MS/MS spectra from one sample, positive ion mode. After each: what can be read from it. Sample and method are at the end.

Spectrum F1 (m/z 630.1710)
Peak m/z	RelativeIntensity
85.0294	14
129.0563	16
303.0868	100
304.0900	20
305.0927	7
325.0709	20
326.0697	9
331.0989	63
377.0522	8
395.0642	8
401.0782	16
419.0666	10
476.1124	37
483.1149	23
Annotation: Low-mass fragments fit 85.0294 C4H5O2+. No formula scored well. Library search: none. Retention time: 173 s.

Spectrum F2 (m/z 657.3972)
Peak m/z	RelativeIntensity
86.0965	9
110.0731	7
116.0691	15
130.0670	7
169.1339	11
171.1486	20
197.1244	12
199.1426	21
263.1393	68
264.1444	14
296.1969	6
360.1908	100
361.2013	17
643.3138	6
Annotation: Ion C34H53N6O7+, likely [M+H]+ of C34H52N6O7; structure open. Estimated probability 0.77. Retention time: 175 s.
Peak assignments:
  m/z 86.0965 C5H12N+
  m/z 169.1339 C9H17N2O+
  m/z 197.1244 C5H17N4O4+
  m/z 263.1393 C14H19N2O3+
  m/z 296.1969 C15H26N3O3+
Possible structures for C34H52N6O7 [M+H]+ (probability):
  CC(C)C(N)C(=O)NC(C(=O)NC(C(=O)N1CCCC1C(=O)N1CCCC1C(=O)NC(Cc1ccccc1)C(=O)O)C(C)C)C(C)C 0.32
  none of these 0.68

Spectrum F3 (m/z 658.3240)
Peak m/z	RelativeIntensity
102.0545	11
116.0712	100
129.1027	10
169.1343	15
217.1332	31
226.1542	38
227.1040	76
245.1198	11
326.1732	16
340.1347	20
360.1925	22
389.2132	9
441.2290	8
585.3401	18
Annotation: Low-mass fragments fit 169.1343 C9H17N2O+, 129.1027 C6H13N2O+, 116.0712 C5H10NO2+, 102.0545 C4H8NO2+. No formula scored well. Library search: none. Retention time: 178 s.

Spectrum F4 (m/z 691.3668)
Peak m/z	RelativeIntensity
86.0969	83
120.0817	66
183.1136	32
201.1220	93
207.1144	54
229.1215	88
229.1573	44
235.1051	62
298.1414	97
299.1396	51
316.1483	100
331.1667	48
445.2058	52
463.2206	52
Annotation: Ion C33H51N6O10+, likely [M+H]+ of C33H50N6O10; structure open. Class: Polypeptides. A better scan would help confirm this. Estimated probability 0.90. Retention time: 194 s.
Peak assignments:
  m/z 86.0969 C5H12N+
  m/z 120.0817 C8H10N+
  m/z 183.1136 C9H15N2O2+
  m/z 207.1144 C11H15N2O2+
  m/z 229.1573 C14H19N3+•
  m/z 235.1051 C7H15N4O5+
  m/z 298.1414 C13H20N3O5+
  m/z 299.1396 C17H19N2O3+
  m/z 463.2206 C22H31N4O7+

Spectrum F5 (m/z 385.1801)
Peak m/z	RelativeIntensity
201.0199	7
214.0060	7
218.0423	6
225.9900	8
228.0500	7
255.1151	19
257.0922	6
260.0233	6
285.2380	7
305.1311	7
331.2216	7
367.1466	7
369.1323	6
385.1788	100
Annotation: No formula scored well. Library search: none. Retention time: 207 s.

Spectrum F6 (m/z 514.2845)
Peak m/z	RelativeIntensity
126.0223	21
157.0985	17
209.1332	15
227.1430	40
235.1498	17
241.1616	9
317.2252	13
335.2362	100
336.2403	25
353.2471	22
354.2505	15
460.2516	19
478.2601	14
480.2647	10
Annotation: [M+H]+ of C26H43NO7S; a weak lead is 7-oxo-taurodeoxycholate, CC(CCC(=O)NCCS(=O)(=O)O)C1CCC2C3C(=O)CC4CC(O)CCC4(C)C3CC(O)C12C or something close to it. Estimated probability 0.50. Retention time: 214 s.
Peak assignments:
  m/z 126.0223 C2H8NO3S+
  m/z 209.1332 C16H17+
  m/z 227.1430 C16H19O+
  m/z 235.1498 C18H19+
  m/z 241.1616 C14H25OS+
  m/z 317.2252 C24H29+ (loss of C2H15NO7S)
  m/z 335.2362 C24H31O+ (loss of C2H13NO6S)
  m/z 353.2471 C24H33O2+ (loss of C2H11NO5S)
  m/z 354.2505 C16H36NO7+ (loss of C10H8S)
  m/z 460.2516 C26H38NO4S+ (loss of 3 H2O)
Possible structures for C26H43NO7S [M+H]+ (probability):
  7-oxo-taurodeoxycholate, CC(CCC(=O)NCCS(=O)(=O)O)C1CCC2C3C(=O)CC4CC(O)CCC4(C)C3CC(O)C12C 0.24
  CC(CCC(=O)NCCS(=O)(=O)O)C1CCC23C4C(CC(O)C12C)C1(C)CCC(O)CC1CC43O 0.07
  CC(CCC(=O)NCCS(=O)(=O)O)C1CCC2C3C(=O)C(O)C4CC(O)CCC4(C)C3CCC12C (in silico) 0.03
  none of these 0.66

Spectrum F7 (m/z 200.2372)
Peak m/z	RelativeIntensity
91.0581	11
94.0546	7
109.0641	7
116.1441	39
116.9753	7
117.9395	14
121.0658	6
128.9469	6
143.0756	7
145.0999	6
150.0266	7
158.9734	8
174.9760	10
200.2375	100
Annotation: Tentative composition C13H30N+. Retention time: 230 s.

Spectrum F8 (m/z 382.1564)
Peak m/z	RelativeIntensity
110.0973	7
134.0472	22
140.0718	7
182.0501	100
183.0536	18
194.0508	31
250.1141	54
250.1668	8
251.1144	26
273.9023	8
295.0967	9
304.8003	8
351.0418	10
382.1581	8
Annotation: Tentative composition C16H24N5O4S+. A better scan would help confirm this. Estimated probability 0.68. Retention time: 235 s.
Peak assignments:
  m/z 110.0973 C7H12N+
  m/z 134.0472 C5H4N5+
  m/z 140.0718 C7H10NO2+
  m/z 182.0501 C6H8N5S+
  m/z 194.0508 C7H8N5S+ (loss of C9H16O4)
  m/z 250.1668 C12H20N5O+ (loss of C4H4O3S)
  m/z 251.1144 C11H15N4O3+ (loss of C5H9NOS)
  m/z 382.1581 C16H24N5O4S+ (precursor)
Possible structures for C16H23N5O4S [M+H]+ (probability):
  CSc1nc(NCC=C(C)C)c2ncn(C3OC(CO)C(O)C3O)c2n1 0.29
  C=C(C)CCNc1nc(SC)nc2c1ncn2C1OC(CO)C(O)C1O 0.04
  none of these 0.67

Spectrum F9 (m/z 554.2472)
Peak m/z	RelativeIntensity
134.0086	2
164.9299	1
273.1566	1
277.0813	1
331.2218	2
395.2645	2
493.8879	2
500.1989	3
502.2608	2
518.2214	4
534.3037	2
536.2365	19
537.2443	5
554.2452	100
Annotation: Precursor loses H2O to 536.2365. Formula candidates: C27H35F3N3O6+, score 0.11. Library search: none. Retention time: 239 s.

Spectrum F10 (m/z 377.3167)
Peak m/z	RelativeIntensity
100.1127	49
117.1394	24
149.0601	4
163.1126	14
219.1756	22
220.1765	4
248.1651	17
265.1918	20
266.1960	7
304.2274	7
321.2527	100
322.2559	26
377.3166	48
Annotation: Likely CC(C)(C)c1cc(CCC(=O)NCCCCCCN)cc(C(C)(C)C)c1O (C23H40N2O2, [M+H]+). Class: Benzene and substituted derivatives. Estimated probability 0.78. Retention time: 245 s.
Peak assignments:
  m/z 100.1127 C6H14N+ (piece *CCCCCCN)
  m/z 117.1394 C6H17N2+ (piece *NCCCCCCN)
  m/z 149.0601 C9H9O2+
  m/z 163.1126 C11H15O+
  m/z 219.1756 C15H23O+ (piece *Cc1cc(C(C)(C)C)c(O)c(C(C)(C)C)c1)
  m/z 248.1651 C15H22NO2+ (loss of C8H19N)
  m/z 265.1918 C15H25N2O2+ (loss of C8H16)
  m/z 304.2274 C19H30NO2+ (piece *CCNC(=O)CCc1cc(C(C)(C)C)c(O)c(C(C)(C)C)c1)
  m/z 321.2527 C19H33N2O2+ (piece *c1cc(CCC(=O)NCCCCCCN)cc(C(C)(C)C)c1O)
  m/z 377.3166 C23H41N2O2+ (precursor)
Possible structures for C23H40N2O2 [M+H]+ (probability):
  CC(C)(C)c1cc(CCC(=O)NCCCCCCN)cc(C(C)(C)C)c1O 0.78
  none of these 0.22

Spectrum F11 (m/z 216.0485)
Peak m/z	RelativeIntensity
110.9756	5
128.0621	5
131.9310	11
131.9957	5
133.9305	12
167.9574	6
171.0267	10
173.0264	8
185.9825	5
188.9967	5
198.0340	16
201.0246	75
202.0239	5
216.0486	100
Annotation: Tentative composition C12H10NOS+. Estimated probability 0.55. Retention time: 262 s.
Peak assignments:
  m/z 171.0267 C11H7S+ (loss of CH3NO)
  m/z 201.0246 C11H7NOS+•
  m/z 216.0486 C12H10NOS+ (precursor)

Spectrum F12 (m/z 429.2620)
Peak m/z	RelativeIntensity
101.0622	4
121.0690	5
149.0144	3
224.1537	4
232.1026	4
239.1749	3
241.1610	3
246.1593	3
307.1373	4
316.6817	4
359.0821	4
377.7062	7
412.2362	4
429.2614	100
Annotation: Tentative composition C24H38NaO5+. A better scan would help confirm this. Retention time: 265 s.

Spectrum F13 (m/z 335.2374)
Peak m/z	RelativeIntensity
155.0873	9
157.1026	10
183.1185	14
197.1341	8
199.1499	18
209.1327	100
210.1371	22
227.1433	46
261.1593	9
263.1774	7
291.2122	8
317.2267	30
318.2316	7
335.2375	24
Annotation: Tentative composition C24H31O+. A better scan would help confirm this. Estimated probability 0.77. Retention time: 269 s.
Peak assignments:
  m/z 197.1341 C15H17+ (loss of C9H14O)
  m/z 209.1327 C16H17+ (loss of C8H14O)
  m/z 227.1433 C16H19O+ (loss of C8H12)
  m/z 291.2122 C22H27+ (loss of C2H4O)
  m/z 317.2267 C24H29+ (loss of H2O)
  m/z 335.2375 C24H31O+ (precursor)

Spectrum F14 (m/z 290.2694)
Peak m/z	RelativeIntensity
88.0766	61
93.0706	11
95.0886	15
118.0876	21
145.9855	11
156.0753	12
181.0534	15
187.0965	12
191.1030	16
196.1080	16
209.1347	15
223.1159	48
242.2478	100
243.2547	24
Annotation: Tentative composition C16H36NO3+. Retention time: 270 s.

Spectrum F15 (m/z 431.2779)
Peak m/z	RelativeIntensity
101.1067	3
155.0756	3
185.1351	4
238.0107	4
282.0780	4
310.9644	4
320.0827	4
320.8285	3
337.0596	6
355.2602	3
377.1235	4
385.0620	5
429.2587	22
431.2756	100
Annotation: Ion formula C24H40NaO5+; adduct and structure open. A better scan would help confirm this. Retention time: 292 s.

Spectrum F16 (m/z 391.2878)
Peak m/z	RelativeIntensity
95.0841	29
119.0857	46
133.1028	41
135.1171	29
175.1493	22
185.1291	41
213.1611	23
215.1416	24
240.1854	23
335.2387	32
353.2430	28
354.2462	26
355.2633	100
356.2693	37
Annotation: Low-mass fragments fit 135.1171 C10H15+, 119.0857 C9H11+. No formula scored well. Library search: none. Retention time: 292 s.

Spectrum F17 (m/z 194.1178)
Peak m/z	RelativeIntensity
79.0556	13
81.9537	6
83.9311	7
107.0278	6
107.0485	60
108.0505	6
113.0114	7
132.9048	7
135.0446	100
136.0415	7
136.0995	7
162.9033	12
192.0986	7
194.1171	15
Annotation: Ion formula C11H16NO2+; adduct and structure open. A better scan would help confirm this. Estimated probability 0.97. Retention time: 299 s.
Peak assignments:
  m/z 107.0485 C7H7O+ (loss of C4H9NO)
  m/z 135.0446 C8H7O2+ (loss of C3H9N)
  m/z 194.1171 C11H16NO2+ (precursor)

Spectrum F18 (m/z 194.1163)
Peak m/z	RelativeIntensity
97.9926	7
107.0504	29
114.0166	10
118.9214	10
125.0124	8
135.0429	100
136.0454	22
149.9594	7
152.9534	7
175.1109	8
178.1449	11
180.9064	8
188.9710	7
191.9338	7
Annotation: Ion formula C11H16NO2+; adduct and structure open. A better scan would help confirm this. Retention time: 307 s.

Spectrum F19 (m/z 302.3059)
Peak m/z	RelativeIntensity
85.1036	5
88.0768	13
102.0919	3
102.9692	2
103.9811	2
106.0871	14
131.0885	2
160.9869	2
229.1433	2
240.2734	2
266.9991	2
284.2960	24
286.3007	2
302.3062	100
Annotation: Ion formula C18H40NO2+; adduct and structure open. Estimated probability 1.00. Retention time: 307 s.
Peak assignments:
  m/z 88.0768 C4H10NO+
  m/z 102.0919 C5H12NO+
  m/z 106.0871 C4H12NO2+ (loss of C14H28)
  m/z 284.2960 C18H38NO+ (loss of H2O)
  m/z 302.3062 C18H40NO2+ (precursor)
Possible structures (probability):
  stearic acid, CCCCCCCCCCCCCCCCCC(=O)O as [M+NH4]+ 0.30
  2,2'-(Tetradecylimino)diethanol, CCCCCCCCCCCCCCN(CCO)CCO as [M+H]+ 0.27
  none of these 0.43

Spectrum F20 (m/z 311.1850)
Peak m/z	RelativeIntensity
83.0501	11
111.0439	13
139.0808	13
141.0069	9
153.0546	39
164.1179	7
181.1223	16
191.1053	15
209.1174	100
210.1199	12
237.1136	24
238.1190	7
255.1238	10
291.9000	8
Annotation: Tentative composition C17H27O5+. A better scan would help confirm this. Estimated probability 0.78. Retention time: 309 s.
Peak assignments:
  m/z 83.0501 C5H7O+
  m/z 111.0439 C6H7O2+
  m/z 153.0546 C8H9O3+ (loss of C9H18O2)
  m/z 181.1223 C11H17O2+ (loss of C6H10O3)
  m/z 209.1174 C12H17O3+ (loss of C5H10O2)
  m/z 237.1136 C13H17O4+ (loss of C4H10O)
  m/z 255.1238 C13H19O5+ (loss of C4H8)

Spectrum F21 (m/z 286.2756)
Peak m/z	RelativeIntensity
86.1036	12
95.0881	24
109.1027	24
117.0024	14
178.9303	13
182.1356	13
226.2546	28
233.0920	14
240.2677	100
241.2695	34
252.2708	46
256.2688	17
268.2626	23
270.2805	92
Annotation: Ion formula C17H36NO2+; adduct and structure open. A better scan would help confirm this. Retention time: 316 s.

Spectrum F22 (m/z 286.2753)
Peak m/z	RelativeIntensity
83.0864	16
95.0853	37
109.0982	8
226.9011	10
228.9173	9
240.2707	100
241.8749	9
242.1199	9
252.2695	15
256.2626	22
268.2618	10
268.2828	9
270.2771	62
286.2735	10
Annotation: Tentative composition C17H36NO2+. Retention time: 317 s.

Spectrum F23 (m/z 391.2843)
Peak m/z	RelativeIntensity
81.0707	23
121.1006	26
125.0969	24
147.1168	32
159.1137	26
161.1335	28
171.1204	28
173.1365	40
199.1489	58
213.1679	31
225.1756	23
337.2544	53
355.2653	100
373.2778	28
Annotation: Ion formula C24H39O4+; adduct and structure open. Retention time: 324 s.

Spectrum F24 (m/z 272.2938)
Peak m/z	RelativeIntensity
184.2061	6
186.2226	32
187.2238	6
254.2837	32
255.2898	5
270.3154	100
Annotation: Ion C17H38NO+, likely [M+H]+ of C17H37NO; structure open. Much of the strong signal is not assigned to this ion. Retention time: 330 s.

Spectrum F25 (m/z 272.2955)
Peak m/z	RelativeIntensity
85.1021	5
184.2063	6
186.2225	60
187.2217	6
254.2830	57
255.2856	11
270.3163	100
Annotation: Ion formula C17H38NO+; adduct and structure open. Retention time: 331 s.

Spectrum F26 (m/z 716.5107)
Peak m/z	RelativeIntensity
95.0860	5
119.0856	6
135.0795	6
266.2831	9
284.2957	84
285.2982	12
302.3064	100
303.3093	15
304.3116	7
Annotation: Formula candidates: C42H70NO8+, score 0.55. The first would be C42H69NO8 as [M+H]+. Under C42H70NO8+: fragments: 302.3064 C18H40NO2+, 284.2957 C18H38NO+, 119.0856 C9H11+, 95.0860 C7H11+. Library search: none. Retention time: 333 s.

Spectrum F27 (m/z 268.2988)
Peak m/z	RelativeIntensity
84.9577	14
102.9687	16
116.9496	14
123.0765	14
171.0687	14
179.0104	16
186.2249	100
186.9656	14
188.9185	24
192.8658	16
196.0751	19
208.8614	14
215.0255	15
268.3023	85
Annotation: Tentative composition C18H38N+. A better scan would help confirm this. Much of the strong signal is not assigned to this ion. Retention time: 345 s.

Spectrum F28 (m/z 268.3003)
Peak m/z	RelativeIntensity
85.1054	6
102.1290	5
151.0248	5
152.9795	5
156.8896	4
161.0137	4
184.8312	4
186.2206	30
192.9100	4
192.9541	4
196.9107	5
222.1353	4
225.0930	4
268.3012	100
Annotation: Tentative composition C18H38N+. A better scan would help confirm this. Retention time: 347 s.

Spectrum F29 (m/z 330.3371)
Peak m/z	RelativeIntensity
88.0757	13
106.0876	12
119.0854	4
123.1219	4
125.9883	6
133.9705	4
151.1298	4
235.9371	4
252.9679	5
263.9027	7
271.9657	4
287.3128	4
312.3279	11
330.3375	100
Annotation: Ion formula C20H44NO2+; adduct and structure open. Retention time: 347 s.

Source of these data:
Source: Bacteroides caccae
Instrument: maXis
Medium: fecal culture medium with bile salts
Material: bacterial culture
Extract: methanol
Strain: Bacteroides caccae CL03T12C61
Time: 72 h anaerobic incubation
Method: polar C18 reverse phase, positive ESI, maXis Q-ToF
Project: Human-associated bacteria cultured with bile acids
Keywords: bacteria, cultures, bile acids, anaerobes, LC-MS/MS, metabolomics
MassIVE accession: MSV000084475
